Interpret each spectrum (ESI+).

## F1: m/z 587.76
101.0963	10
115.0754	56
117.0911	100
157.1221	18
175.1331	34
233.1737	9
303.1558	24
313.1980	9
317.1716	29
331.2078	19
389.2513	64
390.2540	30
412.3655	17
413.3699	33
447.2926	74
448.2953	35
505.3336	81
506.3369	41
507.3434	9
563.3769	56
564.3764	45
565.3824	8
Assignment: Fragments with one fitting formula: 157.1221 C9H17O2+, 117.0911 C6H13O2+, 115.0754 C6H11O2+, 101.0963 C6H13O+. It comes off at 492 s.

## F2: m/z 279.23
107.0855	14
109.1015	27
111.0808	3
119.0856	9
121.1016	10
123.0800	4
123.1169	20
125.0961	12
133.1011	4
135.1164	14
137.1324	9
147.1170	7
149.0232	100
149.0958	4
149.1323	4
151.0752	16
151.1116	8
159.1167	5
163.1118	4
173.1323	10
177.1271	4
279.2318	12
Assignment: Fragments with one fitting formula: 151.1116 C10H15O+, 137.1324 C10H17+, 135.1164 C10H15+, 125.0961 C8H13O+, 123.1169 C9H15+, 119.0856 C9H11+, 107.0855 C8H11+. It comes off at 492 s.

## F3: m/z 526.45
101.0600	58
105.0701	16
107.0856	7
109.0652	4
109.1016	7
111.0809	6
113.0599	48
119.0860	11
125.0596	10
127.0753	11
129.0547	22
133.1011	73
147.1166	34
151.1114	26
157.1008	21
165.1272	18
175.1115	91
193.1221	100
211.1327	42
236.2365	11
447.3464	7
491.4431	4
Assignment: Fragments with one fitting formula: 165.1272 C11H17O+, 157.1008 C12H13+, 151.1114 C10H15O+, 147.1166 C11H15+, 133.1011 C10H13+, 129.0547 C6H9O3+, 127.0753 C7H11O2+, 125.0596 C7H9O2+, 119.0860 C9H11+, 113.0599 C6H9O2+, 111.0809 C7H11O+, 109.1016 C8H13+, 107.0856 C8H11+, 105.0701 C8H9+, 101.0600 C5H9O2+. It comes off at 493 s.

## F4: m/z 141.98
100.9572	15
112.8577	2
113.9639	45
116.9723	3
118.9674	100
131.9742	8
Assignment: Reads as inorganic or metal-containing ion. It comes off at 493 s.

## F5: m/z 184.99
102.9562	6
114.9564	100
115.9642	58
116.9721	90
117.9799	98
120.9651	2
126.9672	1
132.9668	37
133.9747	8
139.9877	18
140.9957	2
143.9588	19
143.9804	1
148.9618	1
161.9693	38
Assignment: Reads as inorganic or metal-containing ion. It comes off at 494 s.

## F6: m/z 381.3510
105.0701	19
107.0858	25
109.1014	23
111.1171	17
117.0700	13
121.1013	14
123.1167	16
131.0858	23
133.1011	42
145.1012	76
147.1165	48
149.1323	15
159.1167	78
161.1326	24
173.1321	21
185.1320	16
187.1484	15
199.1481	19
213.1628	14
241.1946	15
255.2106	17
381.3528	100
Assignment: Fragments with one fitting formula: 173.1321 C13H17+, 161.1326 C12H17+, 159.1167 C12H15+, 149.1323 C11H17+, 147.1165 C11H15+, 145.1012 C11H13+, 133.1011 C10H13+, 131.0858 C10H11+, 123.1167 C9H15+, 117.0700 C9H9+, 111.1171 C8H15+, 109.1014 C8H13+, 107.0858 C8H11+, 105.0701 C8H9+. It comes off at 494 s.

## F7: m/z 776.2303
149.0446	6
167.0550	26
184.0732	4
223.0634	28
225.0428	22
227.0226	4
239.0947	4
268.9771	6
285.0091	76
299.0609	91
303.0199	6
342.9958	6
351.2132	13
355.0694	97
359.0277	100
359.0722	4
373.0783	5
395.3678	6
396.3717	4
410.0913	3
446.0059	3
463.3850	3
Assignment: Reads as siloxane background ion. It comes off at 494 s.

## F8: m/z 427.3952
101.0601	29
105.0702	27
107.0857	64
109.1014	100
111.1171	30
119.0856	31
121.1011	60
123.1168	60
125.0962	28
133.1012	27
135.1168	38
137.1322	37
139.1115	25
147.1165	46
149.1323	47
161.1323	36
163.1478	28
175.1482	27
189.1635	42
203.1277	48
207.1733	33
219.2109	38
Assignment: Fragments with one fitting formula: 163.1478 C12H19+, 161.1323 C12H17+, 149.1323 C11H17+, 147.1165 C11H15+, 139.1115 C9H15O+, 137.1322 C10H17+, 135.1168 C10H15+, 133.1012 C10H13+, 125.0962 C8H13O+, 123.1168 C9H15+, 119.0856 C9H11+, 111.1171 C8H15+, 109.1014 C8H13+, 107.0857 C8H11+, 105.0702 C8H9+, 101.0601 C5H9O2+. It comes off at 496 s.

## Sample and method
The study covers: Homo sapiens, Felis catus
Instrument: qExactive
Method: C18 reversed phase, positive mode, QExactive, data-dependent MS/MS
Extract: 70% methanol swab extract
Dataset: Fermentation Festival Samples GNPS
MassIVE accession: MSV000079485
